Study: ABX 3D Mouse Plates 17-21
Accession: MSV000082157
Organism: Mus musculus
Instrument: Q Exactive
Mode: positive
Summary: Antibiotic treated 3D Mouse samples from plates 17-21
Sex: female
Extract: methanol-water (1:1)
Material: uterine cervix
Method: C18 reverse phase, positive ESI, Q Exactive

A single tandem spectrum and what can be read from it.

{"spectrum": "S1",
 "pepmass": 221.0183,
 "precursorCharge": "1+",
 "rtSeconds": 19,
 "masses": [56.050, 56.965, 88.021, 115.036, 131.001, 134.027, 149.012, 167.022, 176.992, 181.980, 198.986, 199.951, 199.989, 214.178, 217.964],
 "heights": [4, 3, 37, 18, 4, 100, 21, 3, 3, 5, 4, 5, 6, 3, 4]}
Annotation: Tentative composition C5H11NaO6P+. This ion alone may not settle the call. Some main peaks are unassigned, so the spectrum may be mixed.
